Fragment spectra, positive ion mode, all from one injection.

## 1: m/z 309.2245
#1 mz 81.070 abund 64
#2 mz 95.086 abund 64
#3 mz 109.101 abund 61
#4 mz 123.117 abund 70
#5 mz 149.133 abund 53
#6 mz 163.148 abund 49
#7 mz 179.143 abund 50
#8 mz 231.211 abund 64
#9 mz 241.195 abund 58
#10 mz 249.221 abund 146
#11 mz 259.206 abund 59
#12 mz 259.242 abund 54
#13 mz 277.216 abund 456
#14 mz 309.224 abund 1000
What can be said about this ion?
Low-mass fragments fit 163.148 C12H19+, 149.133 C11H17+, 123.117 C9H15+, 109.101 C8H13+, 95.086 C7H11+, 81.070 C6H9+. Elutes at 10.8 min.

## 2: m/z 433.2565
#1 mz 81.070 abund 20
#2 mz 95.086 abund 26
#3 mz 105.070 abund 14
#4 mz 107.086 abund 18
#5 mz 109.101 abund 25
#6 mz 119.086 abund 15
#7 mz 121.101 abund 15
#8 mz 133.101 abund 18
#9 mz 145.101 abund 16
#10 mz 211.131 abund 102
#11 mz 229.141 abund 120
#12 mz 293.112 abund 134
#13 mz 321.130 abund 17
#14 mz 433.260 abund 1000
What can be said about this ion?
Low-mass fragments fit 145.101 C11H13+, 133.101 C10H13+, 121.101 C9H13+, 119.086 C9H11+, 109.101 C8H13+, 107.086 C8H11+, 105.070 C8H9+, 95.086 C7H11+, 81.070 C6H9+. Elutes at 10.8 min.

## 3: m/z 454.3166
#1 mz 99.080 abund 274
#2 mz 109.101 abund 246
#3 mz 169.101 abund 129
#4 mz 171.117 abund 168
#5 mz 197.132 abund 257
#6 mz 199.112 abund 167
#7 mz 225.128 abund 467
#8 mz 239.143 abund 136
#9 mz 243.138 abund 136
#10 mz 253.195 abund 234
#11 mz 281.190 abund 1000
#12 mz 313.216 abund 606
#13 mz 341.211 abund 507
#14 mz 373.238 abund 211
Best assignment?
Likely formula C25H40O6 ([M+NH4]+, ion C25H44NO6+). Elutes at 10.8 min.
Peak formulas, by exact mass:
373.238 C23H33O4+ loss of C2H11NO2
341.211 C22H29O3+ loss of C3H15NO3
243.138 C16H19O2+
239.143 C17H19O+
225.128 C16H17O+
199.112 C14H15O+
197.132 C15H17+
171.117 C13H15+
169.101 C13H13+
109.101 C8H13+
99.080 C6H11O+
Chance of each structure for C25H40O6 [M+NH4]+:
COC1CC2(OC)OC(OC)C3C(OC(C)=O)CC(C(C)=CCC=C(C)C)C3C2C1C 0.12
something else 0.88

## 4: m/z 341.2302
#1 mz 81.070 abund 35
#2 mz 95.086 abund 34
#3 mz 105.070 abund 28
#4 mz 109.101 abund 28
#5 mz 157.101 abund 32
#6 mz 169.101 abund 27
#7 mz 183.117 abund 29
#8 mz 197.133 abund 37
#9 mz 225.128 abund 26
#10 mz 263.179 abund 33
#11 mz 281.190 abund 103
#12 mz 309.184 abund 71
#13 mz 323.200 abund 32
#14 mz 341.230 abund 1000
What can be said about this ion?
Tentative composition C17H34NaO5+. This ion alone may not settle the call. Elutes at 10.8 min.

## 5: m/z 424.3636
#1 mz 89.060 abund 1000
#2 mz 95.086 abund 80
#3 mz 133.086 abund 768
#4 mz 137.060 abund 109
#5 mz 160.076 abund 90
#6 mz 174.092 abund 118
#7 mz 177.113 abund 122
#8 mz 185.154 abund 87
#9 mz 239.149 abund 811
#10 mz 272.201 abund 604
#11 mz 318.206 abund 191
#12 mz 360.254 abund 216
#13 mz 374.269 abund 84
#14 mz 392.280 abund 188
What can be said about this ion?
[M+NH4]+ of C22H46O6; probably Laureth-5, CCCCCCCCCCCCOCCOCCOCCOCCOCCO or a near isomer. Class: Organooxygen compounds. Elutes at 10.8 min.
Peak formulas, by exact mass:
239.149 C10H23O6+ loss of C12H27N
185.154 C11H21O2+
137.060 C8H9O2+
95.086 C7H11+
Chance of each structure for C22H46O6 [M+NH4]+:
Laureth-5, CCCCCCCCCCCCOCCOCCOCCOCCOCCO 0.80
something else 0.20

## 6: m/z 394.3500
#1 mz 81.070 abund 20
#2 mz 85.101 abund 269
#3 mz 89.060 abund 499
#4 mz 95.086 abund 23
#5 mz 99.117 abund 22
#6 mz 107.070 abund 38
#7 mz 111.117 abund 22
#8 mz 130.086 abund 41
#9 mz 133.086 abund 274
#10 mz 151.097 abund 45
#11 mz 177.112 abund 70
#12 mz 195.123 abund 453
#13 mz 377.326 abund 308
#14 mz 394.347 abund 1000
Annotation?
Low-mass fragments fit 151.097 C6H15O4+, 133.086 C6H13O3+, 130.086 C6H12NO2+, 107.070 C4H11O3+, 89.060 C4H9O2+, 85.101 C6H13+. Commonly read as 133.086 (polyethylene glycol unit), 89.060 (polyethylene glycol unit), though other structures fit. Elutes at 10.8 min.

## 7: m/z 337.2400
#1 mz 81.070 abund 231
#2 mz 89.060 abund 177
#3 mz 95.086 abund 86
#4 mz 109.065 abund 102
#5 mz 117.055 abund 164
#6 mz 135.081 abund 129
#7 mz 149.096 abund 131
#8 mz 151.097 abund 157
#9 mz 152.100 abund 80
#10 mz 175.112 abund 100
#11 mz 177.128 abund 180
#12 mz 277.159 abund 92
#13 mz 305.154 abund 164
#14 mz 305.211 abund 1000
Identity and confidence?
Low-mass fragments fit 151.097 C6H15O4+, 135.081 C9H11O+, 117.055 C5H9O3+, 109.065 C7H9O+, 95.086 C7H11+, 89.060 C4H9O2+, 81.070 C6H9+. Commonly read as 89.060 (polyethylene glycol unit), though other structures fit. Elutes at 10.8 min.

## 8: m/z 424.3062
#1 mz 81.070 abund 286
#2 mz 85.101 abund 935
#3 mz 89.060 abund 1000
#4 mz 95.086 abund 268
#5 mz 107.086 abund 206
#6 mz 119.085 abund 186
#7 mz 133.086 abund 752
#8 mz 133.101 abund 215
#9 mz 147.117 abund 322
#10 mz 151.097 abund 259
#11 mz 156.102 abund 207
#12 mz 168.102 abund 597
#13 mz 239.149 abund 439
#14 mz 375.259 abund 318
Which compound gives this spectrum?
Tentative composition C24H42NO5+. Elutes at 10.9 min.
Peak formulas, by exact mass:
168.102 C9H14NO2+
156.102 C8H14NO2+
151.097 C6H15O4+
147.117 C11H15+
133.101 C10H13+
119.085 C9H11+
107.086 C8H11+
95.086 C7H11+
85.101 C6H13+
81.070 C6H9+

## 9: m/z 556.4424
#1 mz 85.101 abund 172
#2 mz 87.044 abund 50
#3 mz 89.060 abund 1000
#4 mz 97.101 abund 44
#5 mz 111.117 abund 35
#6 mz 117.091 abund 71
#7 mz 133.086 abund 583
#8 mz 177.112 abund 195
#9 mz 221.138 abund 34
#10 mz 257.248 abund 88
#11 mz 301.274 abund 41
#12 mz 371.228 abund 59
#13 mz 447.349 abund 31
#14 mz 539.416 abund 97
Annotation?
[M+NH4]+ of C28H58O9; a weak lead is Octaethylene glycol monododecyl ether, CCCCCCCCCCCCOCCOCCOCCOCCOCCOCCOCCOCCO or something close to it. Class: Organooxygen compounds. Elutes at 10.9 min.
Peak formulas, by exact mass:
539.416 C28H59O9+ loss of NH3
371.228 C16H35O9+ loss of C12H27N
301.274 C18H37O3+
257.248 C16H33O2+
177.112 C8H17O4+
133.086 C6H13O3+
117.091 C6H13O2+
97.101 C7H13+
89.060 C4H9O2+
87.044 C4H7O2+
85.101 C6H13+
Chance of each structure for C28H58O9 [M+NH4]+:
Octaethylene glycol monododecyl ether, CCCCCCCCCCCCOCCOCCOCCOCCOCCOCCOCCOCCO 0.58
something else 0.42

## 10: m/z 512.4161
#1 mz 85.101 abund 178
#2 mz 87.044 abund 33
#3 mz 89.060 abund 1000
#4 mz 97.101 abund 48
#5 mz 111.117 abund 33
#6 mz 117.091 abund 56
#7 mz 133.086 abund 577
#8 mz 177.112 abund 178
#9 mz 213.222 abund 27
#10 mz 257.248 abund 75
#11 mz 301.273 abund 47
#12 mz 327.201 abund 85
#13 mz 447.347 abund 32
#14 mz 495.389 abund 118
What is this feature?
[M+NH4]+ of C26H54O8; probably Dodecylheptaglycol, CCCCCCCCCCCCOCCOCCOCCOCCOCCOCCOCCO or a near isomer. Class: Organooxygen compounds. Elutes at 10.9 min.
Peak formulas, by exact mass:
495.389 C26H55O8+ loss of NH3
327.201 C14H31O8+ loss of C12H27N
257.248 C16H33O2+
177.112 C8H17O4+
133.086 C6H13O3+
117.091 C6H13O2+
97.101 C7H13+
89.060 C4H9O2+
85.101 C6H13+
Chance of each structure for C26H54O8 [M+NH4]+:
Dodecylheptaglycol, CCCCCCCCCCCCOCCOCCOCCOCCOCCOCCOCCO 0.70
something else 0.30

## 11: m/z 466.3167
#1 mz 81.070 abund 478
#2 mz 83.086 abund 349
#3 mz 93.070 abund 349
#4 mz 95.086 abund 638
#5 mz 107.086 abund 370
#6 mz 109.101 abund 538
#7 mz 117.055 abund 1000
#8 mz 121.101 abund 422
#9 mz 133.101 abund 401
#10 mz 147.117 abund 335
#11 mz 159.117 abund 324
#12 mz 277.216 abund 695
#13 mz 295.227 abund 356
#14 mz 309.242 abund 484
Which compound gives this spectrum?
Likely formula C26H40O6 ([M+NH4]+, ion C26H44NO6+). Elutes at 10.9 min.
Peak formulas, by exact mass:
309.242 C19H33O3+ loss of C7H11NO3
295.227 C18H31O3+ loss of C8H13NO3
277.216 C18H29O2+ loss of C8H15NO4
159.117 C12H15+
147.117 C11H15+
133.101 C10H13+
121.101 C9H13+
117.055 C5H9O3+
109.101 C8H13+
107.086 C8H11+
95.086 C7H11+
93.070 C7H9+
83.086 C6H11+
81.070 C6H9+

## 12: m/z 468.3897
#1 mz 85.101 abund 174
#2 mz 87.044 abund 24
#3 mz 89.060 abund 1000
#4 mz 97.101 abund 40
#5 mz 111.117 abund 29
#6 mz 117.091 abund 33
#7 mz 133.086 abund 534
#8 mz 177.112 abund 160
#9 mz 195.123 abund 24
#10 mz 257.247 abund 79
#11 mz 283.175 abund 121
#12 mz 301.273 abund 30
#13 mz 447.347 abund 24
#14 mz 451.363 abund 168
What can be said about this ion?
Likely formula C24H50O7 ([M+NH4]+, ion C24H54NO7+). Class: Organooxygen compounds. Elutes at 10.9 min.
Peak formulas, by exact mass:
451.363 C24H51O7+ loss of NH3
283.175 C12H27O7+ loss of C12H27N
257.247 C16H33O2+
85.101 C6H13+
Chance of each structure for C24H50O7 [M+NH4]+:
Hexaethylene glycol monododecyl ether, CCCCCCCCCCCCOCCOCCOCCOCCOCCOCCO 0.38
CCCCCCCCCCC(C)OCCOCCOCCOCCOCCOCCO (in silico) 0.05
something else 0.57

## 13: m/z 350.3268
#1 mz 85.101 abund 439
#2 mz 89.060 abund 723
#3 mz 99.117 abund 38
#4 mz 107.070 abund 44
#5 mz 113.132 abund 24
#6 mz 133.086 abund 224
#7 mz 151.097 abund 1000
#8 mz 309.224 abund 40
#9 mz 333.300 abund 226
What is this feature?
[M+NH4]+ of C19H40O4; a weak lead is 2-[2-(2-tridecoxyethoxy)ethoxy]ethanol, CCCCCCCCCCCCCOCCOCCOCCO or something close to it. Class: Organooxygen compounds. Elutes at 10.9 min.
Peak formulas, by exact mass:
333.300 C19H41O4+ loss of NH3
151.097 C6H15O4+ loss of C13H29N
107.070 C4H11O3+
85.101 C6H13+
Chance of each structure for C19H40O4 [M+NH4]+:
2-[2-(2-tridecoxyethoxy)ethoxy]ethanol, CCCCCCCCCCCCCOCCOCCOCCO 0.57
something else 0.43

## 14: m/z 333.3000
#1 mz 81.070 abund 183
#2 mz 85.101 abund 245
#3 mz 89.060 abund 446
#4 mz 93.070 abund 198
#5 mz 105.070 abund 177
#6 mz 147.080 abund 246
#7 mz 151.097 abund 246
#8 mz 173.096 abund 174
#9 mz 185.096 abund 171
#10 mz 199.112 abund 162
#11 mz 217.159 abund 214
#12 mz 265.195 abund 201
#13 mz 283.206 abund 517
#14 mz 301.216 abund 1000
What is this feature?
Tentative composition C19H41O4+. Elutes at 10.9 min.

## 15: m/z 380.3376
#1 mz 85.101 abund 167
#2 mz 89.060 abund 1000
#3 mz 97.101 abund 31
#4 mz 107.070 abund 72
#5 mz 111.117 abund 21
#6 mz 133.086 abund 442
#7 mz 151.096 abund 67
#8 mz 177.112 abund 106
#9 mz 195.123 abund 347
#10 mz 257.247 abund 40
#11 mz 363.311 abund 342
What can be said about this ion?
[M+NH4]+ of C20H42O5; probably 3,6,9,12-Tetraoxatetracosan-1-ol, CCCCCCCCCCCCOCCOCCOCCOCCO or a near isomer. Class: Organooxygen compounds. Elutes at 10.9 min.
Peak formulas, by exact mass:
363.311 C20H43O5+ loss of NH3
195.123 C8H19O5+ loss of C12H27N
151.096 C6H15O4+
107.070 C4H11O3+
85.101 C6H13+
Chance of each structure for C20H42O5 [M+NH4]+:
3,6,9,12-Tetraoxatetracosan-1-ol, CCCCCCCCCCCCOCCOCCOCCOCCO 0.83
2-[2-[2-[2-(3-methylundecoxy)ethoxy]ethoxy]ethoxy]ethanol, CCCCCCCCC(C)CCOCCOCCOCCOCCO 0.06
something else 0.11

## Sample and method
Source given for the study: environmental samples
Instrument: Q Exactive
Preparation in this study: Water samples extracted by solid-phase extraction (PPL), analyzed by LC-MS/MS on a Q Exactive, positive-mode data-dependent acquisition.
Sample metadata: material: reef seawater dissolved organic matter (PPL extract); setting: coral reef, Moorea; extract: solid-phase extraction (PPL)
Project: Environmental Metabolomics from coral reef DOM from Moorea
Keywords: DOM, Coral Reef, Moorea, Diossolved Organic Matter, Environmental Metabolomics
Accession: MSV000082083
